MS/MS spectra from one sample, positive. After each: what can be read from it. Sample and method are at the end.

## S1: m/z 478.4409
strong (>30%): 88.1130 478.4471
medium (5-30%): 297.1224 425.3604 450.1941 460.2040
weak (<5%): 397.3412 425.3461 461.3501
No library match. Tentative formulas, best first: C34H56N+ (score 0.21, explains 31%). By mass alone: 88.1130 C5H14N+. Observed at 2.6 min.

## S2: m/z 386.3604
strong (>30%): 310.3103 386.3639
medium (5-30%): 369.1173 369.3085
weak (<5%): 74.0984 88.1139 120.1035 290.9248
Ion formula probably C23H48NO3+. Observed at 3.0 min.

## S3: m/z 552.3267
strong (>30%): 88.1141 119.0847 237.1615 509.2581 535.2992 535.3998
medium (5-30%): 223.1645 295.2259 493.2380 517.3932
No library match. No formula scored well. Losses from the precursor: NH3 to 535.2992. By mass alone: 119.0847 C9H11+. Observed at 1.9 min.

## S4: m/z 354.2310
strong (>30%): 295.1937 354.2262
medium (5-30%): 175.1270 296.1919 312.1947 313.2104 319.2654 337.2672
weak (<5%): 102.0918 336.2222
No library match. No formula scored well. Observed at 2.2 min.

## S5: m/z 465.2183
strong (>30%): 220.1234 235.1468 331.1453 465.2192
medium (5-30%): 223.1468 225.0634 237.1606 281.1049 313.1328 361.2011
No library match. Tentative formulas, best first: C27H33N2O3S+ (score 0.12, explains 92%). Observed at 2.4 min.

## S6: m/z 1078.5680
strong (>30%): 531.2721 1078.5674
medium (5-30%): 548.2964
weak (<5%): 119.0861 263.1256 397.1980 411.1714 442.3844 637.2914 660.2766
Ion formula probably C66H80NO12+. Another ion of the same compound would help confirm this. Much of the strong signal is not assigned to this ion. Observed at 2.6 min.

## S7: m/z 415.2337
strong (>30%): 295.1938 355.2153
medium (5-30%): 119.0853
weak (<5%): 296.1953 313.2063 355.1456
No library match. No formula scored well. Losses from the precursor: C2H4O2 to 355.2153. By mass alone: 119.0853 C9H11+. Observed at 2.3 min.

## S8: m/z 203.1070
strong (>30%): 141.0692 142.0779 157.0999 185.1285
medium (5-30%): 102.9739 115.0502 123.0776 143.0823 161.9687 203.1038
Ion formula probably C13H15O2+. The call may need more than this one scan. Observed at 1.6 min.

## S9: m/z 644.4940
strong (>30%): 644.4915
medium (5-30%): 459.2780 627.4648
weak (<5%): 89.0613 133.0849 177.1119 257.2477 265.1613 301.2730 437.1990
Fragment formulas: 627.4648 C32H67O11+, 459.2780 C20H43O11+, 301.2730 C18H37O3+, 257.2477 C16H33O2+, 177.1119 C8H17O4+, 133.0849 C6H13O3+. Tentatively CCCCCCCCCCCCOCCOCCOCCOCCOCCOCCOCCOCCOCCOCCO or a related isomer (C32H66O11, [M+NH4]+). Class: Organooxygen compounds. Observed at 1.6 min.
Ranked candidates for C32H66O11 [M+NH4]+: CCCCCCCCCCCCOCCOCCOCCOCCOCCOCCOCCOCCOCCOCCO 0.55; something else 0.45

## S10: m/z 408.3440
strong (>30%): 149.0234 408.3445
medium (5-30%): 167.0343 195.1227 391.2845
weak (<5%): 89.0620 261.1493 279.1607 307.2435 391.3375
Ion formula probably C23H47NNaO3+. Another ion of the same compound would help confirm this. Observed at 3.0 min.

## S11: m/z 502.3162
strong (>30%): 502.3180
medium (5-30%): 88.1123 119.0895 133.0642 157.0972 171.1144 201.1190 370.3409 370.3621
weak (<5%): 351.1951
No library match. No formula scored well. By mass alone: 88.1123 C5H14N+. Observed at 2.9 min.

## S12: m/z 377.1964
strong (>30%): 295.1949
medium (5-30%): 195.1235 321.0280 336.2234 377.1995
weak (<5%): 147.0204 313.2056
Ion formula probably C16H34NaO6S+. The call may need more than this one scan. Observed at 2.2 min.
Ranked candidates for C16H34O6S [M+Na]+: 2-(2-dodecoxyethoxy)ethyl hydrogen sulfate, CCCCCCCCCCCCOCCOCCOS(=O)(=O)O 0.29; something else 0.71

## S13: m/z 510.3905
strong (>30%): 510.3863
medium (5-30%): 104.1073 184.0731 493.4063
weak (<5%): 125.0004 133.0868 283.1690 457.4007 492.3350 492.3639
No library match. No formula scored well. By mass alone: 104.1073 C5H14NO+. Possible markers: 104.1073 (choline). Observed at 3.0 min.

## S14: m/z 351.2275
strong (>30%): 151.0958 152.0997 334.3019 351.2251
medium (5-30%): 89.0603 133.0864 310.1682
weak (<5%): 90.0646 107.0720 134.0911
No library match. No formula scored well. By mass alone: 133.0864 C6H13O3+, 89.0603 C4H9O2+. Possible markers: 89.0603 (polyethylene glycol unit). Observed at 2.2 min.

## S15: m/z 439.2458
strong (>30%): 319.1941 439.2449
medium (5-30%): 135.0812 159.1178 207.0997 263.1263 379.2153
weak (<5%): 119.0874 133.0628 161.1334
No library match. No formula scored well. By mass alone: 159.1178 C12H15+, 135.0812 C9H11O+. Observed at 1.9 min.

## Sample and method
Source: Homo sapiens
Sample metadata: clinical group: control (non-SIDS death); material: postmortem serum; method: positive mode
Study: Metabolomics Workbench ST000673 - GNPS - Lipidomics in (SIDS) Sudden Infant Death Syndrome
